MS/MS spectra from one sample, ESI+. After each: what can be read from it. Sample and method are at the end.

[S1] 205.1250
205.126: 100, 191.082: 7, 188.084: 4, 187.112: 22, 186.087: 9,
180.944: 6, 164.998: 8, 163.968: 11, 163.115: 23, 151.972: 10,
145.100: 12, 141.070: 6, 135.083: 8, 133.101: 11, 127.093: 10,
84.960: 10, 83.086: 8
Precursor loses C2H2O to 163.115. Fragments with one fitting formula: 83.086 C6H11+. No formula scored well. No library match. It comes off at 2.7 min.

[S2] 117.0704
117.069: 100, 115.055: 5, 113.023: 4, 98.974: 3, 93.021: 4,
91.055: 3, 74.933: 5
Ion formula probably C9H9+. May be an in-source fragment. It comes off at 2.6 min.

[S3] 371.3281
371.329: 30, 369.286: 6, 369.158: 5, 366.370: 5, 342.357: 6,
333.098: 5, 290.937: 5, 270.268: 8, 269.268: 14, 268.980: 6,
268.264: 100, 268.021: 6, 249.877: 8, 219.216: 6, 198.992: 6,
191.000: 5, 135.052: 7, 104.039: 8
Ion formula probably C21H43N2O3+. This scan alone may not settle the call. Confidence 0.77. It comes off at 3.5 min.
Assigned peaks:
  m/z 371.329 precursor
  m/z 268.264 C17H34NO+

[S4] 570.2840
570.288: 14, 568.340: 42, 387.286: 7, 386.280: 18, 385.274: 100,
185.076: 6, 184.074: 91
Likely formula C28H44NO9P ([M+H]+, ion C28H45NO9P+). Confidence 0.82. It comes off at 4.0 min.

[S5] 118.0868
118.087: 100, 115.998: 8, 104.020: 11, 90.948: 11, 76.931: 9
Ion formula probably C5H12NO2+. It comes off at 3.8 min.

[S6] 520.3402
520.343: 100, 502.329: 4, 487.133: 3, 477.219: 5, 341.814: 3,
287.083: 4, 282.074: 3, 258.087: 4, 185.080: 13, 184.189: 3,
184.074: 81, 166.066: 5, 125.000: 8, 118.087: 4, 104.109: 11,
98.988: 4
Likely formula C26H50NO7P ([M+H]+, ion C26H51NO7P+). Class: Glycerophospholipids. Confidence 0.92. It comes off at 4.1 min.
Assigned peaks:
  m/z 520.343 precursor
  m/z 502.329 C26H49NO6P+ (loss of H2O)
  m/z 166.066 C12H8N+
  m/z 125.000 C2H6O4P+
  m/z 118.087 C5H12NO2+

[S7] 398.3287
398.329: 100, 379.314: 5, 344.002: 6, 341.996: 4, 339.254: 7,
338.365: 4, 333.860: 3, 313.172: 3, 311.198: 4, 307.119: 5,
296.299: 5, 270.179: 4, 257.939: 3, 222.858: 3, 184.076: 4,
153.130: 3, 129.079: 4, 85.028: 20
The ion is C23H44NO4+. This scan alone may not settle the call. It comes off at 4.1 min.

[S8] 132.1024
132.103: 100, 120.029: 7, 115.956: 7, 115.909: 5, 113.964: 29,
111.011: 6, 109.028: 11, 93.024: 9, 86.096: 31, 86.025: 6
Likely formula C6H13NO2 ([M+H]+, ion C6H14NO2+). It comes off at 3.4 min.

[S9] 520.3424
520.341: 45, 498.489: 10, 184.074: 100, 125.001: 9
A weak lead: LPC 18:2, C26H50NO7P, [M+H]+. Confidence 0.68. It comes off at 4.0 min.
Assigned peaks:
  m/z 520.341 precursor
  m/z 184.074 C5H15NO4P+
  m/z 125.001 C2H6O4P+

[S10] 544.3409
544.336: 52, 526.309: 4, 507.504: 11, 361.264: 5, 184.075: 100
Likely formula C28H50NO7P ([M+H]+, ion C28H51NO7P+). Confidence 0.87. It comes off at 4.0 min.

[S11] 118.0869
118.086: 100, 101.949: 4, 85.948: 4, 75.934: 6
Ion formula probably C5H12NO2+. It comes off at 3.7 min.

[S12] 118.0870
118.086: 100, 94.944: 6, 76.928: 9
Ion formula probably C5H12NO2+. This scan alone may not settle the call. It comes off at 3.2 min.

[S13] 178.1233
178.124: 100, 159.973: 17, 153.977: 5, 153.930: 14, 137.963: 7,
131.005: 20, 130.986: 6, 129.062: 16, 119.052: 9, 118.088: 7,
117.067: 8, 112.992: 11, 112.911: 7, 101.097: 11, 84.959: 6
Ion formula probably C11H16NO+. This scan alone may not settle the call. It comes off at 3.4 min.

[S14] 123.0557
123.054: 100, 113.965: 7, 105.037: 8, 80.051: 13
Ion formula probably C6H7N2O+. This scan alone may not settle the call. It comes off at 4.0 min.

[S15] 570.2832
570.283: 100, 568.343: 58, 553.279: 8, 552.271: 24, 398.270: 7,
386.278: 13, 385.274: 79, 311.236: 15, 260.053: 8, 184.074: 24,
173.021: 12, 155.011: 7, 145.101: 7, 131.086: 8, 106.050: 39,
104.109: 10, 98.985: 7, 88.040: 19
A weak lead: LPS 22:6, C28H44NO9P, [M+H]+. Confidence 0.66. It comes off at 4.1 min.
Assigned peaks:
  m/z 570.283 precursor
  m/z 552.271 C28H43NO8P+ (loss of H2O)
  m/z 398.270 C25H36NO3+
  m/z 173.021 C3H10O6P+
  m/z 155.011 C3H8O5P+
  m/z 145.101 C11H13+
  m/z 131.086 C10H11+
  m/z 106.050 C3H8NO3+
  m/z 98.985 H4O4P+
  m/z 88.040 C3H6NO2+

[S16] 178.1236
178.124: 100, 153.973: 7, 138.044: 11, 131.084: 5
Ion formula probably C11H16NO+. This scan alone may not settle the call. It comes off at 2.7 min.

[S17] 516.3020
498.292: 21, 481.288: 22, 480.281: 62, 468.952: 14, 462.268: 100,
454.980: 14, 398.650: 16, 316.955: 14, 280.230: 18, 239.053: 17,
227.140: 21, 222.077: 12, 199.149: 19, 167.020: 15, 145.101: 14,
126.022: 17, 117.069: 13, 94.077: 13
[M+H]+ of C26H45NO7S; probably Taurocholic acid, CC(CCC(=O)NCCS(=O)(=O)O)C1CCC2C3C(O)CC4CC(O)CCC4(C)C3CC(O)C12C or a near isomer. Confidence 0.82. It comes off at 2.7 min.
Assigned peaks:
  m/z 498.292 C26H44NO6S+ (loss of H2O)
  m/z 480.281 C26H42NO5S+ (loss of 2 H2O)
  m/z 462.268 C26H40NO4S+ (loss of 3 H2O)
  m/z 222.077 C11H12NO4+
  m/z 199.149 C15H19+
  m/z 145.101 C11H13+
  m/z 126.022 C2H8NO3S+
  m/z 117.069 C9H9+
Chance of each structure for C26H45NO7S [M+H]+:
  Taurocholic acid, CC(CCC(=O)NCCS(=O)(=O)O)C1CCC2C3C(O)CC4CC(O)CCC4(C)C3CC(O)C12C: 0.17
  CC(CCC(=O)NCCS(=O)(=O)O)C1CCC2C3(O)CCC4CC(O)CCC4(C)C3CC(O)C12C: 0.05
  taurohyocholic acid, CC(CCC(=O)NCCS(=O)(=O)O)C1CCC2C3C(O)C(O)C4CC(O)CCC4(C)C3CCC12C: 0.04
  other: 0.74

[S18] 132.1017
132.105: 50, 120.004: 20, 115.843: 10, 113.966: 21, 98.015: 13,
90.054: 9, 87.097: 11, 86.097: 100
Precursor loses CH2O2 to 86.097. Fragments with one fitting formula: 90.054 C3H8NO2+, 86.097 C5H12N+. Commonly read as 86.097 (leucine or isoleucine immonium), though other structures fit. Formula candidates: C6H14NO2+ (score 0.48, explains 41%). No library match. It comes off at 3.3 min.

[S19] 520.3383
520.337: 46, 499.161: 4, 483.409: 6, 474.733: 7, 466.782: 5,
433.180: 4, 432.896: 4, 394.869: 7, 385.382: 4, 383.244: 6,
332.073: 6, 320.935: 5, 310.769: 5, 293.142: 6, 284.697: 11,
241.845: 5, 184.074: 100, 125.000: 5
A weak lead: LPC 18:2, C26H50NO7P, [M+H]+. Confidence 0.65. It comes off at 4.0 min.
Assigned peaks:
  m/z 520.337 precursor
  m/z 184.074 C5H15NO4P+
  m/z 125.000 C2H6O4P+

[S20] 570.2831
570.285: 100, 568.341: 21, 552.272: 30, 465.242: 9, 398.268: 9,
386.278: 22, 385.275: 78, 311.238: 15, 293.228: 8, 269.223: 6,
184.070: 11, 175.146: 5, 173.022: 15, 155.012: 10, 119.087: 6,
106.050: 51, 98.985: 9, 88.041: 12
Probably LPS 22:6, C28H44NO9P, as [M+H]+. Confidence 0.88. It comes off at 4.2 min.
Assigned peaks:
  m/z 570.285 precursor
  m/z 552.272 C28H43NO8P+ (loss of H2O)
  m/z 465.242 C25H38O6P+
  m/z 385.275 C25H37O3+
  m/z 311.238 C22H31O+
  m/z 293.228 C22H29+
  m/z 106.050 C3H8NO3+
  m/z 98.985 H4O4P+

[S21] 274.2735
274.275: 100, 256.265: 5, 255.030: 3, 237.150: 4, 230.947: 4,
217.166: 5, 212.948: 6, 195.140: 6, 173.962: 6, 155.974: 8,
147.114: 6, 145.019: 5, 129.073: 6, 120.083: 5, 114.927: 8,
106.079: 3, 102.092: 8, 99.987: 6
Ion formula probably C16H36NO2+. This scan alone may not settle the call. It comes off at 3.1 min.

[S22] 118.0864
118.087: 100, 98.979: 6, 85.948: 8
Ion formula probably C5H12NO2+. May be an in-source fragment. It comes off at 2.8 min.

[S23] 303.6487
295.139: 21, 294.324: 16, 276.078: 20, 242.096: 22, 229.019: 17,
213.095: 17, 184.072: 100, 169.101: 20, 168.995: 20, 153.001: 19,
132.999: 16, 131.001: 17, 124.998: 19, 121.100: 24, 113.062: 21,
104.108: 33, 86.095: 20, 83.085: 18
Fragments with one fitting formula: 86.095 C5H12N+, 83.085 C6H11+. No formula scored well. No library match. It comes off at 4.1 min.

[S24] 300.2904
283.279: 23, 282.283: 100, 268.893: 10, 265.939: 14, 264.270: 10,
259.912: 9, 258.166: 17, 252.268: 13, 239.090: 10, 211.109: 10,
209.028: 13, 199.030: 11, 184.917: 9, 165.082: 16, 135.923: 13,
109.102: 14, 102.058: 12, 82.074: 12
Likely formula C18H37NO2 ([M+H]+, ion C18H38NO2+). Some main peaks are unassigned, so the spectrum may be mixed. It comes off at 3.8 min.

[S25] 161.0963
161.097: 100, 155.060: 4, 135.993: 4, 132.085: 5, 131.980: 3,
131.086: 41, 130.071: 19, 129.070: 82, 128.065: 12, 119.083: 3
Ion formula probably C11H13O+. This spectrum alone may not be enough to confirm it. Confidence 0.52. It comes off at 2.6 min.
Assigned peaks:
  m/z 161.097 precursor
  m/z 131.086 C10H11+ (loss of CH2O)
  m/z 129.070 C10H9+ (loss of CH4O)

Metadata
Organism or sample type: Mus musculus
Mass spectrometer: Bruker impact HD (Q-TOF)
Study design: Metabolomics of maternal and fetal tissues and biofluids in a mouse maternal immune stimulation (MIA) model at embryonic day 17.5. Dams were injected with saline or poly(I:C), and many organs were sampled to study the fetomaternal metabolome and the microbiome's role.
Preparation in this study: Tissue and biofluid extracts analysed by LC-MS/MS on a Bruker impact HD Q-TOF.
Run details: time: embryonic day 17.5
Dataset: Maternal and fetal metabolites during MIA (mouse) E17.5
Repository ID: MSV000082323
